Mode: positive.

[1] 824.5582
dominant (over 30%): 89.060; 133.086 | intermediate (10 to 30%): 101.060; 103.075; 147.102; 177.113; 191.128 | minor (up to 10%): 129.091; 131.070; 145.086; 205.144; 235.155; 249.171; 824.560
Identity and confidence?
By mass alone: 147.102 C7H15O3+, 129.091 C7H13O2+, 103.075 C5H11O2+, 101.060 C5H9O2+, 89.060 C4H9O2+. Possible markers: 89.060 (polyethylene glycol unit). No confident formula. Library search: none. Retention time: 6.9 min.

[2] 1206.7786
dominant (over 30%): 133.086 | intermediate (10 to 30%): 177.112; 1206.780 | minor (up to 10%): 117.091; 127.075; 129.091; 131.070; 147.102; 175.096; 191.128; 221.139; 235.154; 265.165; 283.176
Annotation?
By mass alone: 147.102 C7H15O3+, 131.070 C6H11O3+, 129.091 C7H13O2+. No confident formula. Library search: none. Retention time: 6.9 min.

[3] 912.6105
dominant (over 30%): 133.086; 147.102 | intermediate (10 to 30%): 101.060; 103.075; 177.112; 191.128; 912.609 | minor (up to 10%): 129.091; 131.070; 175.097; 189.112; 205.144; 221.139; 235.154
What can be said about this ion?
By mass alone: 147.102 C7H15O3+, 131.070 C6H11O3+, 129.091 C7H13O2+, 103.075 C5H11O2+, 101.060 C5H9O2+. No confident formula. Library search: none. Retention time: 6.9 min.

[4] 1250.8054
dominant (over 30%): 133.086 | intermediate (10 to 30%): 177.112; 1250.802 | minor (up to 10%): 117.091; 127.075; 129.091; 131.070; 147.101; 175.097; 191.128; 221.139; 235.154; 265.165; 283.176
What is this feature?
By mass alone: 147.101 C7H15O3+, 131.070 C6H11O3+, 129.091 C7H13O2+. No confident formula. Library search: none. Retention time: 6.9 min.

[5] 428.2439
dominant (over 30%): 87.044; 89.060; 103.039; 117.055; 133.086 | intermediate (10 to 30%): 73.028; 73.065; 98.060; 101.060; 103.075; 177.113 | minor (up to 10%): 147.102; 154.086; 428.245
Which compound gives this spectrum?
Composition C25H34NO5+; not identified further. This scan alone may not settle the call. Retention time: 6.9 min.
Peak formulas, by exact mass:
73.028 = C3H5O2+
73.065 = C4H9O+
87.044 = C4H7O2+
98.060 = C5H8NO+
101.060 = C5H9O2+
103.039 = C4H7O3+
103.075 = C5H11O2+
117.055 = C5H9O3+
147.102 = C7H15O3+
154.086 = C8H12NO2+
428.245 = C25H34NO5+ precursor

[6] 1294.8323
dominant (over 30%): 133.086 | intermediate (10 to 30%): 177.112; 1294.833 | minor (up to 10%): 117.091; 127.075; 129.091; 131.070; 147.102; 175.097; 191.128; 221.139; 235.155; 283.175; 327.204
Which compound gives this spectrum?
By mass alone: 147.102 C7H15O3+, 131.070 C6H11O3+, 129.091 C7H13O2+. No confident formula. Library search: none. Retention time: 6.9 min.

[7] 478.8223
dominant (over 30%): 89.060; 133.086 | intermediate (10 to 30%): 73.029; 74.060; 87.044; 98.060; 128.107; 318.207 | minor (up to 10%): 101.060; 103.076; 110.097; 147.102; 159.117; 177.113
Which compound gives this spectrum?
By mass alone: 159.117 C12H15+, 147.102 C7H15O3+, 128.107 C7H14NO+, 110.097 C7H12N+, 103.076 C5H11O2+, 101.060 C5H9O2+, 98.060 C5H8NO+, 89.060 C4H9O2+, 87.044 C4H7O2+, 74.060 C3H8NO+, 73.029 C3H5O2+. Possible markers: 89.060 (polyethylene glycol unit). No confident formula. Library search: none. Retention time: 7.0 min.

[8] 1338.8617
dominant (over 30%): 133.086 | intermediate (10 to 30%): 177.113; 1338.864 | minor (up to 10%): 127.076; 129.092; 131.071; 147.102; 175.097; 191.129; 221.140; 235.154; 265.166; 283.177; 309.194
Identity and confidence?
By mass alone: 147.102 C7H15O3+, 131.071 C6H11O3+, 129.092 C7H13O2+, 127.076 C7H11O2+. No confident formula. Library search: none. Retention time: 7.0 min.

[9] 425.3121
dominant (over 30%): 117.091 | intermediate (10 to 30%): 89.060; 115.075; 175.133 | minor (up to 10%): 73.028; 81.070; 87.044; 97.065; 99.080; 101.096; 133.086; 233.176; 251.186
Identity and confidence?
Tentatively PPG (7), CC(O)COC(C)COC(C)COC(C)COC(C)COC(C)COC(C)CO (C21H44O8, [M+H]+). Likely class: Organooxygen compounds. Retention time: 7.0 min.
Peak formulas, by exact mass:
87.044 = C4H7O2+
89.060 = C4H9O2+
97.065 = C6H9O+
99.080 = C6H11O+
101.096 = C6H13O+
115.075 = C6H11O2+
117.091 = C6H13O2+
175.133 = C9H19O3+
233.176 = C12H25O4+
251.186 = C12H27O5+
Chance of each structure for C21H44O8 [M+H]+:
PPG (7), CC(O)COC(C)COC(C)COC(C)COC(C)COC(C)COC(C)CO: 0.68
CC(O)COCC(C)OCC(C)OCC(C)OCC(C)OCC(C)OCC(C)O: 0.07
OCCCOCCCOCCCOCCCOCCCOCCCOCCCO: 0.06
not listed: 0.19

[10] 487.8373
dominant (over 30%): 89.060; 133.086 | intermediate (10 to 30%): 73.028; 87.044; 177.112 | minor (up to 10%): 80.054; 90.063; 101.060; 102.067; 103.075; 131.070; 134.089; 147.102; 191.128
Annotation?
By mass alone: 147.102 C7H15O3+, 103.075 C5H11O2+, 101.060 C5H9O2+, 89.060 C4H9O2+, 87.044 C4H7O2+, 73.028 C3H5O2+. Possible markers: 89.060 (polyethylene glycol unit). No confident formula. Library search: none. Retention time: 7.0 min.

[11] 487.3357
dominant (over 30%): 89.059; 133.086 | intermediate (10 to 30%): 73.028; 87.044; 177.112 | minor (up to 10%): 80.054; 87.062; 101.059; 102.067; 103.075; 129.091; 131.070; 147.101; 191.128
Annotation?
By mass alone: 147.101 C7H15O3+, 103.075 C5H11O2+, 101.059 C5H9O2+, 89.059 C4H9O2+, 87.044 C4H7O2+, 73.028 C3H5O2+. Possible markers: 89.059 (polyethylene glycol unit). No confident formula. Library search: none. Retention time: 7.0 min.

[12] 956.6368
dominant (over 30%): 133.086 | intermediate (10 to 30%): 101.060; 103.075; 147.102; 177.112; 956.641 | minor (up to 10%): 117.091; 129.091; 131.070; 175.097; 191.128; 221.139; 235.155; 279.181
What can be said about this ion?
By mass alone: 147.102 C7H15O3+, 131.070 C6H11O3+, 129.091 C7H13O2+, 103.075 C5H11O2+, 101.060 C5H9O2+. No confident formula. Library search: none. Retention time: 7.0 min.

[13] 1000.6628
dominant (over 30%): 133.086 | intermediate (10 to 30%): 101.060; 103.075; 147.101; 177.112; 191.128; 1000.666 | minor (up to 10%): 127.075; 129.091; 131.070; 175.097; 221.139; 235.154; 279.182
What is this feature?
Best ion formula, uncertain: C46H98NO21+. Retention time: 7.0 min.
Peak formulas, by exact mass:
101.060 = C5H9O2+
103.075 = C5H11O2+
129.091 = C7H13O2+
131.070 = C6H11O3+
147.101 = C7H15O3+
175.097 = C8H15O4+
191.128 = C9H19O4+
221.139 = C10H21O5+
235.154 = C11H23O5+
1000.666 = C46H98NO21+ precursor

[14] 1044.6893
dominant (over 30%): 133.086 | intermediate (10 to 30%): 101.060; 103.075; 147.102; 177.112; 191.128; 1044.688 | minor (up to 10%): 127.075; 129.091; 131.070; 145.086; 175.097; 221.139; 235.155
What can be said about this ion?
By mass alone: 147.102 C7H15O3+, 131.070 C6H11O3+, 129.091 C7H13O2+, 103.075 C5H11O2+, 101.060 C5H9O2+. No confident formula. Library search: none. Retention time: 7.0 min.

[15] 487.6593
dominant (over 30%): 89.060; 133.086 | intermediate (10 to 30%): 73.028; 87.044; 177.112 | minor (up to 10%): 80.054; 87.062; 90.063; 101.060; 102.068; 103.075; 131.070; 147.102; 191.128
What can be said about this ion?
By mass alone: 101.060 C5H9O2+, 89.060 C4H9O2+, 87.044 C4H7O2+, 73.028 C3H5O2+. Possible markers: 89.060 (polyethylene glycol unit). No confident formula. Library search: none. Retention time: 7.0 min.

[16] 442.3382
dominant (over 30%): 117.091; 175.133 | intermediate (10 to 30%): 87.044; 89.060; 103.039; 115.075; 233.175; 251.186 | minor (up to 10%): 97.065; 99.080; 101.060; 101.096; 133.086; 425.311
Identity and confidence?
[M+NH4]+ of C21H44O8, probably PPG (7), CC(O)COC(C)COC(C)COC(C)COC(C)COC(C)COC(C)CO. Likely class: Organooxygen compounds. Retention time: 7.0 min.
Peak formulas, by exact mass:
87.044 = C4H7O2+
89.060 = C4H9O2+
97.065 = C6H9O+
99.080 = C6H11O+
101.060 = C5H9O2+
101.096 = C6H13O+
103.039 = C4H7O3+
115.075 = C6H11O2+
117.091 = C6H13O2+
175.133 = C9H19O3+
233.175 = C12H25O4+
251.186 = C12H27O5+
425.311 = C21H45O8+ (NH3 lost)
Chance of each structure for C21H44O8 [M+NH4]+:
PPG (7), CC(O)COC(C)COC(C)COC(C)COC(C)COC(C)COC(C)CO: 0.74
CC(O)COCC(C)OCC(C)OCC(C)OCC(C)OCC(C)OCC(C)O: 0.04
not listed: 0.22

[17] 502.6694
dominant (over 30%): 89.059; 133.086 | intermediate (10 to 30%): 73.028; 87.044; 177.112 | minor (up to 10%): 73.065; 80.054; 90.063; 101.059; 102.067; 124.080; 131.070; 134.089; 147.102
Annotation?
By mass alone: 89.059 C4H9O2+, 87.044 C4H7O2+, 73.028 C3H5O2+. Possible markers: 89.059 (polyethylene glycol unit). No confident formula. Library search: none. Retention time: 7.1 min.

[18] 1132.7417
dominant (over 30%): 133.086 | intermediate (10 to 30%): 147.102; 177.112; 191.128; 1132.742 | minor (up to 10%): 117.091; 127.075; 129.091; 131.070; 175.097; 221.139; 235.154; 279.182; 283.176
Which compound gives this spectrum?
By mass alone: 147.102 C7H15O3+, 131.070 C6H11O3+, 129.091 C7H13O2+. No confident formula. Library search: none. Retention time: 7.1 min.

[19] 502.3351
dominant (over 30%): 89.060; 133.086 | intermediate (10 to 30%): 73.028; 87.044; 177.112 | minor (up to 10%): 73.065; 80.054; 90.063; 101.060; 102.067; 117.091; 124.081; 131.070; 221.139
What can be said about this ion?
Best ion formula, uncertain: C22H44N7O6+. The call may need more than this one scan. Retention time: 7.1 min.
Peak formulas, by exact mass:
73.028 = C3H5O2+
87.044 = C4H7O2+
101.060 = C5H9O2+

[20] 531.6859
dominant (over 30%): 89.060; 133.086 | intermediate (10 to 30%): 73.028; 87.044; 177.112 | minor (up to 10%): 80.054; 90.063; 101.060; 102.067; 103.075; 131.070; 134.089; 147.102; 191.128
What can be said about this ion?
By mass alone: 147.102 C7H15O3+, 103.075 C5H11O2+, 101.060 C5H9O2+, 89.060 C4H9O2+, 87.044 C4H7O2+, 73.028 C3H5O2+. Possible markers: 89.060 (polyethylene glycol unit). No confident formula. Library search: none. Retention time: 7.1 min.

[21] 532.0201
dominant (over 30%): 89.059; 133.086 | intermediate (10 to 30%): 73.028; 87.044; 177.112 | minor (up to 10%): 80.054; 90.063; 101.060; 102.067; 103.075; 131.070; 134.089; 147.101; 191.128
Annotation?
By mass alone: 101.060 C5H9O2+, 89.059 C4H9O2+, 87.044 C4H7O2+, 73.028 C3H5O2+. Possible markers: 89.059 (polyethylene glycol unit). No confident formula. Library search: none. Retention time: 7.1 min.

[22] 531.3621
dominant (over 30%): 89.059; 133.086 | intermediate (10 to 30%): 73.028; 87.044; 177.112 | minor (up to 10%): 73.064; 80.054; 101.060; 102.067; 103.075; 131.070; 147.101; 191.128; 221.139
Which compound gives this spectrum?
By mass alone: 147.101 C7H15O3+, 101.060 C5H9O2+, 89.059 C4H9O2+, 87.044 C4H7O2+, 73.028 C3H5O2+. Possible markers: 89.059 (polyethylene glycol unit). No confident formula. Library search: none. Retention time: 7.1 min.

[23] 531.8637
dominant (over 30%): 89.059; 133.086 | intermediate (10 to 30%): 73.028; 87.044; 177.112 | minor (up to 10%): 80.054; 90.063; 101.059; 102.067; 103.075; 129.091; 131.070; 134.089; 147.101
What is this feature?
By mass alone: 101.059 C5H9O2+, 89.059 C4H9O2+, 87.044 C4H7O2+, 73.028 C3H5O2+. Possible markers: 89.059 (polyethylene glycol unit). No confident formula. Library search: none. Retention time: 7.1 min.

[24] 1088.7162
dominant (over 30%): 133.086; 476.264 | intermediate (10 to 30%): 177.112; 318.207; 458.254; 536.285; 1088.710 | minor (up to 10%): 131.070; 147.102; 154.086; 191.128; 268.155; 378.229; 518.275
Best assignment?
By mass alone: 154.086 C8H12NO2+, 147.102 C7H15O3+. No confident formula. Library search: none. Retention time: 7.1 min.

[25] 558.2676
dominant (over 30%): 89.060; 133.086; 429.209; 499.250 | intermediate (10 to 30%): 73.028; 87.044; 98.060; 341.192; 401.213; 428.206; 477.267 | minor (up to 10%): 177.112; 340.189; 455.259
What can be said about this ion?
Likely formula C28H41NO9 ([M+Na]+, ion C28H41NNaO9+). This scan alone may not settle the call. Retention time: 7.2 min.
Peak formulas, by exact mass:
73.028 = C3H5O2+
87.044 = C4H7O2+
89.060 = C4H9O2+
98.060 = C5H8NO+
340.189 = C19H27NNaO3+
428.206 = C24H30NO6+
429.209 = C19H34NaO9+
Chance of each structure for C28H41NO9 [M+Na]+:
Thailanstatin A, CC(=O)OC(C)C=CC(=O)NC1CC(C)C(CC=C(C)C=CC2OC(CC(=O)O)CC3(CO3)C2O)OC1C: 0.19
CC(=O)OC(C)C=CC(=O)NC1CCC(CC=C(C)C=CC2OC(CC(=O)CO)CC3(CO3)C2O)OC1C: 0.04
CC(=O)OC(C)C=CC(=O)NC1CC(C)C(CC=C(C)C=CC2CC3(CO3)CC(O)(CC(=O)O)O2)OC1C: 0.04
not listed: 0.73

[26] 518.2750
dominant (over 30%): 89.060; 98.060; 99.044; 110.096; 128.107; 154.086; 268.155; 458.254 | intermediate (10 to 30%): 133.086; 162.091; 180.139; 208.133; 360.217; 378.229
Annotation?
Tentatively Thailanstatin A, CC(=O)OC(C)C=CC(=O)NC1CC(C)C(CC=C(C)C=CC2OC(CC(=O)O)CC3(CO3)C2O)OC1C or a related isomer (C28H41NO9, [M+H-H2O]+). Retention time: 7.2 min.
Peak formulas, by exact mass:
98.060 = C5H8NO+
99.044 = C5H7O2+
110.096 = C7H12N+
128.107 = C7H14NO+
154.086 = C8H12NO2+
162.091 = C10H12NO+
180.139 = C11H18NO+
208.133 = C12H18NO2+
268.155 = C14H22NO4+
360.217 = C21H30NO4+
378.229 = C21H32NO5+
458.254 = C26H36NO6+ (C2H4O2 lost)
Chance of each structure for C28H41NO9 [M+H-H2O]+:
Thailanstatin A, CC(=O)OC(C)C=CC(=O)NC1CC(C)C(CC=C(C)C=CC2OC(CC(=O)O)CC3(CO3)C2O)OC1C: 0.37
CC(=O)OC(C)C=CC(=O)NC1CC(C)C(CC=C(C)C=CC2CC3(CO3)CC(O)(CC(=O)O)O2)OC1C: 0.06
not listed: 0.57

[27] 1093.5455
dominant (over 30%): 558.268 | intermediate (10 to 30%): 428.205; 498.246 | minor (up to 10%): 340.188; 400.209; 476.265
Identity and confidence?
Composition C56H82N2NaO18+; not identified further. Another ion of the same compound would help confirm this. Retention time: 7.2 min.

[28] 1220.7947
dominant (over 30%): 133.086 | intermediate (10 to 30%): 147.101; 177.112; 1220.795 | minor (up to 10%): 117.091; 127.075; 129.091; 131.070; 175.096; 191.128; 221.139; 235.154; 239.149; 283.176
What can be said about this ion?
By mass alone: 147.101 C7H15O3+, 131.070 C6H11O3+, 129.091 C7H13O2+. No confident formula. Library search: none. Retention time: 7.2 min.

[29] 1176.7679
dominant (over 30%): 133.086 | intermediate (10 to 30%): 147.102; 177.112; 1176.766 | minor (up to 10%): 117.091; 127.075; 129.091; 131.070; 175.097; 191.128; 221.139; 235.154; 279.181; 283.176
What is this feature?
By mass alone: 147.102 C7H15O3+, 131.070 C6H11O3+, 129.091 C7H13O2+. No confident formula. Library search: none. Retention time: 7.2 min.

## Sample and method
Organism: Burkholderia
Acquired on: Orbitrap ID-X
Study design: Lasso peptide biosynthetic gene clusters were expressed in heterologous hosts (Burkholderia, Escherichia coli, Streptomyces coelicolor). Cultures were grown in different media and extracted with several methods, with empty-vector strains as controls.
Extract: XAD resin
Method: Orbitrap ID-X LC-MS/MS
Medium: M9
Study: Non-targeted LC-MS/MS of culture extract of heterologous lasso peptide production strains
